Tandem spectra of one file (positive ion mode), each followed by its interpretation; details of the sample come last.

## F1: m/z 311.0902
293.0799 (100.0) (C10H17N2O6S+ (H2O lost))
182.0483 (81.0) (C5H12NO4S+)
167.0813 (15.0) (C8H11N2O2+)
84.0443 (10.4) (C4H6NO+)
247.0745 (8.3) (C9H15N2O4S+ (CH2O2 + H2O lost))
136.0427 (7.1) (C4H10NO2S+)
275.0699 (6.2) (C10H15N2O5S+ (2 H2O lost))
102.0551 (5.5) (C4H8NO2+)
56.0496 (4.7) (C3H6N+)
311.0889 (3.8) (C10H19N2O7S+ (precursor))
248.0573 (1.3)
Call: Ion C10H19N2O7S+, likely [M+H]+ of C10H18N2O7S; structure open. This scan alone may not settle the call. RT 2.0 min.

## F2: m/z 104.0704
86.0600 (100.0) (C4H8NO+ (H2O lost))
104.0706 (69.3) (C4H10NO2+ (precursor))
87.0440 (63.3) (C4H7O2+ (NH3 lost))
60.0810 (55.4) (C3H10N+ (CO2 lost))
57.0338 (51.4) (C3H5O+ (CH5NO lost))
58.0654 (38.8) (C3H8N+ (CH2O2 lost))
69.0336 (12.6) (C4H5O+ (H2O + NH3 lost))
62.8910 (5.3)
Call: Tentatively gamma-Aminobutyric acid, NCCCC(=O)O (C4H9NO2, [M+H]+). RT 1.8 min.
Ranked candidates for C4H9NO2 [M+H]+: 0.57 gamma-Aminobutyric acid, NCCCC(=O)O; 0.04 3-Aminobutanoic acid, CC(N)CC(=O)O; 0.39 none of these

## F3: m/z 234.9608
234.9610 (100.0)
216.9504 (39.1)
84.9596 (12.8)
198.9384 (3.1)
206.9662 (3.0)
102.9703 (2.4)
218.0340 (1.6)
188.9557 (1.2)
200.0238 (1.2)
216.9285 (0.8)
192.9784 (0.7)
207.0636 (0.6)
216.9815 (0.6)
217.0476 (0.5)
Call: Likely inorganic or metal-containing ion. RT 1.3 min.

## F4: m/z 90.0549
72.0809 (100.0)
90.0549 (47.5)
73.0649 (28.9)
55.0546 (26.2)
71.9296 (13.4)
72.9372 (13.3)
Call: The ion is C3H8NO2+. Some main peaks are unassigned, so the spectrum may be mixed. RT 1.9 min.

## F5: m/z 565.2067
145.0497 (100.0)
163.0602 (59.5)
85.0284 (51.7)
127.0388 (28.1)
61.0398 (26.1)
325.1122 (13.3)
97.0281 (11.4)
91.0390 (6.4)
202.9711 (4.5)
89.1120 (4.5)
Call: Small ions: 163.0602 C6H11O5+, 145.0497 C6H9O4+, 127.0388 C6H7O3+, 97.0281 C5H5O2+, 91.0390 C3H7O3+, 85.0284 C4H5O2+. Often a marker: 163.0602 (hexose oxonium); isomers are possible. No confident formula. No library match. RT 2.1 min.

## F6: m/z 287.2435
171.1490 (100.0) (C9H19N2O+)
100.0756 (40.0) (C5H10NO+)
287.2437 (36.3) (C14H31N4O2+ (precursor))
269.2332 (6.2) (C14H29N4O+ (H2O lost))
Call: Likely N1,N12-Diacetylspermine, CC(=O)NCCCNCCCCNCCCNC(C)=O (C14H30N4O2, [M+H]+). RT 2.3 min.
Ranked candidates for C14H30N4O2 [M+H]+: 0.72 N1,N12-Diacetylspermine, CC(=O)NCCCNCCCCNCCCNC(C)=O; 0.28 none of these

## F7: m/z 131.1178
114.0913 (100.0) (C6H12NO+ (NH3 lost))
72.0808 (42.0) (C4H10N+ (C2H5NO lost))
131.1179 (37.5) (C6H15N2O+ (precursor))
85.0476 (12.7)
72.0444 (12.2) (C3H6NO+ (C3H9N lost))
125.9609 (4.6)
84.0444 (3.3)
60.0446 (3.2)
107.9505 (2.8)
71.9293 (2.6)
89.9398 (1.7)
85.0841 (1.5)
72.9370 (1.5)
88.0757 (1.0)
Call: Tentatively N-acetylputrescine, CC(=O)NCCCCN (C6H14N2O, [M+H]+). RT 2.3 min.
Ranked candidates for C6H14N2O [M+H]+: 0.59 N-acetylputrescine, CC(=O)NCCCCN; 0.41 none of these

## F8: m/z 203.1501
203.1502 (100.0) (C8H19N4O2+ (precursor))
116.0706 (18.3) (C5H10NO2+ (C3H9N3 lost))
88.0869 (16.2) (C3H10N3+)
70.0652 (12.2) (C4H8N+)
158.1288 (11.4) (C7H16N3O+ (CH3NO lost))
158.0924 (4.6) (C6H12N3O2+ (C2H7N lost))
71.0603 (1.8) (C3H7N2+)
72.0808 (1.2) (C4H10N+)
133.0974 (1.1) (C5H13N2O2+ (C3H6N2 lost))
115.0867 (1.0) (C5H11N2O+ (C3H8N2O lost))
185.1395 (0.5)
114.1028 (0.5)
Call: Tentatively Symmetric dimethylarginine, CN=C(NC)NCCCC(N)C(=O)O (C8H18N4O2, [M+H]+). Likely class: Carboxylic acids and derivatives. RT 1.9 min.
Ranked candidates for C8H18N4O2 [M+H]+: 0.53 Symmetric dimethylarginine, CN=C(NC)NCCCC(N)C(=O)O; 0.12 N,N-dimethylarginine, [H]N=C(NCCCC(N)C(=O)O)N(C)C; 0.35 none of these

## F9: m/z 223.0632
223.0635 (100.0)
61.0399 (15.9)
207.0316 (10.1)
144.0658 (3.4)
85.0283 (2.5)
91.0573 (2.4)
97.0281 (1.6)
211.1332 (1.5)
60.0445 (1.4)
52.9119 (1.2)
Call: Likely siloxane background ion. This scan alone may not settle the call. RT 1.5 min.

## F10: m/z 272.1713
272.1714 (100.0) (C11H22N5O3+ (precursor))
175.1189 (15.0) (C6H15N4O2+ (C5H7NO lost))
70.0651 (13.4) (C4H8N+)
213.1231 (11.4) (C10H17N2O3+ (CH5N3 lost))
255.1449 (8.5) (C11H19N4O3+ (NH3 lost))
116.0705 (5.7) (C5H10NO2+)
157.1084 (5.2) (C6H13N4O+)
254.1607 (4.9) (C11H20N5O2+ (H2O lost))
60.0559 (4.4)
112.0869 (3.5) (C5H10N3+)
195.1126 (2.3) (C10H15N2O2+ (CH7N3O lost))
158.0924 (2.0) (C6H12N3O2+)
140.0816 (1.6) (C6H10N3O+)
98.0600 (0.7) (C5H8NO+)
Call: [M+H]+ of C11H21N5O3; a weak lead is Prolylarginine, N=C(N)NCCCC(NC(=O)C1CCCN1)C(=O)O or something close to it. RT 2.4 min.
Ranked candidates for C11H21N5O3 [M+H]+: 0.50 Prolylarginine, N=C(N)NCCCC(NC(=O)C1CCCN1)C(=O)O; 0.50 none of these

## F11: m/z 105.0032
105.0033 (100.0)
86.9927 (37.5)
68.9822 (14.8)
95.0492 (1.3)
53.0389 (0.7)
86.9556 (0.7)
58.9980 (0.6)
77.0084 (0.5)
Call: Probably not a sample metabolite as such: magnesium adduct ion, MgCH5O4+. RT 1.3 min.

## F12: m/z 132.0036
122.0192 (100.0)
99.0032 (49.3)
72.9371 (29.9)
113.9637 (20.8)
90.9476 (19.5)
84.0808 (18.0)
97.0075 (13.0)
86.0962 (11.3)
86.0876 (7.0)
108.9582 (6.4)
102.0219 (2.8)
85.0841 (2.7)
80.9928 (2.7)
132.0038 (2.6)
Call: Likely inorganic or metal-containing ion. This scan alone may not settle the call. RT 1.4 min.

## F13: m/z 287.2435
171.1491 (100.0) (C9H19N2O+)
100.0756 (41.6) (C5H10NO+)
287.2438 (41.1) (C14H31N4O2+ (precursor))
269.2329 (6.8) (C14H29N4O+ (H2O lost))
111.0634 (2.0)
110.0598 (1.9)
70.0652 (1.1)
Call: Likely N1,N12-Diacetylspermine, CC(=O)NCCCNCCCCNCCCNC(C)=O (C14H30N4O2, [M+H]+). RT 2.5 min.
Ranked candidates for C14H30N4O2 [M+H]+: 0.72 N1,N12-Diacetylspermine, CC(=O)NCCCNCCCCNCCCNC(C)=O; 0.28 none of these

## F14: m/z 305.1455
216.0978 (100.0) (C8H14N3O4+ (C3H7NO2 lost))
105.0659 (91.1) (C3H9N2O2+)
60.0446 (72.2) (C2H6NO+)
181.0607 (33.6) (C8H9N2O3+)
199.0718 (18.1) (C8H11N2O4+)
241.0818 (17.6) (C10H13N2O5+ (CH8N2O lost))
288.1184 (17.3) (C11H18N3O6+ (NH3 lost))
201.0869 (17.2) (C8H13N2O4+)
133.0496 (12.5) (C5H9O4+)
305.1461 (10.9) (C11H21N4O6+ (precursor))
188.1026 (9.0) (C7H14N3O3+)
200.1028 (8.0) (C8H14N3O3+)
270.1070 (7.2)
70.0289 (5.7) (C3H4NO+)
Call: [M+H]+ of C11H20N4O6; a weak lead is Ser-Gln-Ala, CC(NC(=O)C(CCC(N)=O)NC(=O)C(N)CO)C(=O)O or something close to it. RT 2.3 min.
Ranked candidates for C11H20N4O6 [M+H]+: 0.67 Ser-Gln-Ala, CC(NC(=O)C(CCC(N)=O)NC(=O)C(N)CO)C(=O)O; 0.33 none of these

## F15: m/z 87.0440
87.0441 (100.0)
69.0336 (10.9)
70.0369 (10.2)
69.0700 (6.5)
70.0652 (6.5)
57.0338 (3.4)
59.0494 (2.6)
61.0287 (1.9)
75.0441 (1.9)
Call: Neutral losses: H2O to 69.0336, CO to 59.0494, CH2O to 57.0338. Small ions: 69.0336 C4H5O+, 61.0287 C2H5O2+, 59.0494 C3H7O+, 57.0338 C3H5O+. No confident formula. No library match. RT 1.7 min.

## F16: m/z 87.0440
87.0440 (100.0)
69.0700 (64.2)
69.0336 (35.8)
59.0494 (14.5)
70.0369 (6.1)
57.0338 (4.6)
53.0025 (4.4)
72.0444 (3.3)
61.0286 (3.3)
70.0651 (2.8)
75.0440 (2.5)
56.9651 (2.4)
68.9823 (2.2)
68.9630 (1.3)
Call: Ion C4H7O2+, likely [M+H]+ of C4H6O2; structure open. RT 2.4 min.

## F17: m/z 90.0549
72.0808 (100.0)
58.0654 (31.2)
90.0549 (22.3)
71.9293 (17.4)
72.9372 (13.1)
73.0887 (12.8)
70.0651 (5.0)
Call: The ion is C3H8NO2+. Some main peaks are unassigned, so the spectrum may be mixed. RT 2.1 min.

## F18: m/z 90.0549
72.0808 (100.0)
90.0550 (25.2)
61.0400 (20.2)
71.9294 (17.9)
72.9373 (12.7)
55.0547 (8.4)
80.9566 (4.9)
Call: Tentative composition C3H8NO2+. Some main peaks are unassigned, so the spectrum may be mixed. RT 2.0 min.

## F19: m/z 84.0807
84.0808 (100.0) (C5H10N+ (precursor))
56.0498 (74.1) (C3H6N+ (C2H4 lost))
56.0579 (20.8)
Call: Ion C5H10N+, likely [M+H]+ of C5H9N; structure open. This scan alone may not settle the call. RT 2.1 min.
Ranked candidates for C5H9N [M+H]+: 0.37 Pentanenitrile, CCCCC#N; 0.08 2-methyl-1-pyrroline, CC1=NCCC1; 0.06 1,2,3,6-Tetrahydropyridine, C1=CCNCC1; 0.49 none of these

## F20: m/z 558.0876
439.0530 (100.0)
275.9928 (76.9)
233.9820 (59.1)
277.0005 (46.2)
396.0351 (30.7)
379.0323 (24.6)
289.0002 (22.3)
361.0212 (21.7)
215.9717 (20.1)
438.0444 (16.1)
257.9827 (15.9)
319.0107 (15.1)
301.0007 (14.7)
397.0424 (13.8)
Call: Neutral losses: C6H10O5 to 396.0351, C12H20O10 to 233.9820. No confident formula. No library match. RT 2.1 min.

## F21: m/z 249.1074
120.0655 (100.0) (C4H10NO3+)
102.0549 (25.2) (C4H8NO2+)
74.0600 (24.9) (C3H8NO+)
231.0969 (18.3) (C9H15N2O5+ (H2O lost))
249.1077 (16.3) (C9H17N2O6+ (precursor))
84.0443 (15.0) (C4H6NO+)
130.0499 (12.8) (C5H8NO3+)
186.0761 (10.2) (C8H12NO4+ (CH5NO2 lost))
232.0812 (9.4) (C9H14NO6+ (NH3 lost))
185.0920 (3.4)
56.0499 (2.9)
213.0953 (2.8)
148.0603 (2.1)
140.0702 (1.5)
Call: Likely gamma-glutamylthreonine, CC(O)C(NC(=O)CCC(N)C(=O)O)C(=O)O (C9H16N2O6, [M+H]+). RT 2.4 min.
Ranked candidates for C9H16N2O6 [M+H]+: 0.77 gamma-glutamylthreonine, CC(O)C(NC(=O)CCC(N)C(=O)O)C(=O)O; 0.23 none of these

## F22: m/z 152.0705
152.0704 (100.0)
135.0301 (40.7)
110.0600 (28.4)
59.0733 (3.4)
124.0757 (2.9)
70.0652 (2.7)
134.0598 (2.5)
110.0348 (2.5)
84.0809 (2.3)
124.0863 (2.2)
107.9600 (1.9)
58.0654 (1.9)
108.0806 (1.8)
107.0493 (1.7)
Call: The ion is C8H10NO2+. RT 2.4 min.

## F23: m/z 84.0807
84.0807 (100.0) (C5H10N+ (precursor))
56.0498 (92.4) (C3H6N+ (C2H4 lost))
56.0806 (5.6)
Call: Ion C5H10N+, likely [M+H]+ of C5H9N; structure open. This scan alone may not settle the call. RT 2.3 min.
Ranked candidates for C5H9N [M+H]+: 0.33 Pentanenitrile, CCCCC#N; 0.14 2-Methylbutyronitrile, CCC(C)C#N; 0.05 1-methyl-1-azaspiro[2.2]pentane, CN1CC12CC2; 0.48 none of these

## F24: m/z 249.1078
148.0604 (100.0) (C5H10NO4+)
74.0600 (89.7) (C3H8NO+)
249.1078 (50.3) (C9H17N2O6+ (precursor))
231.0975 (22.6) (C9H15N2O5+ (H2O lost))
130.0499 (13.1) (C5H8NO3+)
84.0443 (11.5) (C4H6NO+)
170.0446 (10.1) (C7H8NO4+ (C2H9NO2 lost))
56.0498 (7.4) (C3H6N+)
203.1024 (7.0) (C8H15N2O4+ (CH2O2 lost))
102.0550 (5.7) (C4H8NO2+)
58.0655 (4.9) (C3H8N+)
185.0922 (3.2)
213.0861 (2.8)
168.0657 (1.6)
Call: [M+H]+ of C9H16N2O6; a weak lead is Thr-Glu, CC(O)C(N)C(=O)NC(CCC(=O)O)C(=O)O or something close to it. RT 2.1 min.
Ranked candidates for C9H16N2O6 [M+H]+: 0.53 Thr-Glu, CC(O)C(N)C(=O)NC(CCC(=O)O)C(=O)O; 0.47 none of these

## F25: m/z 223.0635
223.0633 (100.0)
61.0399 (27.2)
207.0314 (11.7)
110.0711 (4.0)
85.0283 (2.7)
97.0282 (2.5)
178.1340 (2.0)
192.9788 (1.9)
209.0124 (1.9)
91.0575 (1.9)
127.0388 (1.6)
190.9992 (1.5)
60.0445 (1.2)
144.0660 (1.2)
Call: Likely siloxane background ion. This scan alone may not settle the call. RT 2.1 min.

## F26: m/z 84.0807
84.0808 (100.0) (C5H10N+ (precursor))
56.0498 (59.4) (C3H6N+ (C2H4 lost))
61.9960 (3.4)
Call: Ion C5H10N+, likely [M+H]+ of C5H9N; structure open. This scan alone may not settle the call. RT 2.0 min.
Ranked candidates for C5H9N [M+H]+: 0.28 Pentanenitrile, CCCCC#N; 0.06 2-Methylbutyronitrile, CCC(C)C#N; 0.03 1-methyl-1-azaspiro[2.2]pentane, CN1CC12CC2; 0.63 none of these

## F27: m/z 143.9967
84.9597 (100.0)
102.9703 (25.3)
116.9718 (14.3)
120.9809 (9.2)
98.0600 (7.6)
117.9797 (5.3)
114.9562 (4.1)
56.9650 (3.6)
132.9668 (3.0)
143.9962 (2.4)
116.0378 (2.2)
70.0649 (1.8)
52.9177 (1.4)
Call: Likely inorganic or metal-containing ion. RT 1.3 min.

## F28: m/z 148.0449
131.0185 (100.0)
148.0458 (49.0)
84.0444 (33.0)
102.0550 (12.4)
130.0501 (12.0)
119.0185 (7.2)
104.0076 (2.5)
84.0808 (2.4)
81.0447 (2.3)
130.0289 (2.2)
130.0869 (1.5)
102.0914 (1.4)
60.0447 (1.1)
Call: Neutral losses: NH3 to 131.0185. No confident formula. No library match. RT 2.1 min.

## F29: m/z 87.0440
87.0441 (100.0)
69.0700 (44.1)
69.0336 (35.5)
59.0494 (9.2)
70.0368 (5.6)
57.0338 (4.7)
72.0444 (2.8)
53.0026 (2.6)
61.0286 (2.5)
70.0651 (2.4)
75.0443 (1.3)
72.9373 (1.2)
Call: Ion C4H7O2+, likely [M+H]+ of C4H6O2; structure open. RT 2.0 min.

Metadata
Species: Homo sapiens
Sample metadata: material: vaginal fluid; method: LC-MS/MS positive, data-dependent MS2 setting IE0
Dataset: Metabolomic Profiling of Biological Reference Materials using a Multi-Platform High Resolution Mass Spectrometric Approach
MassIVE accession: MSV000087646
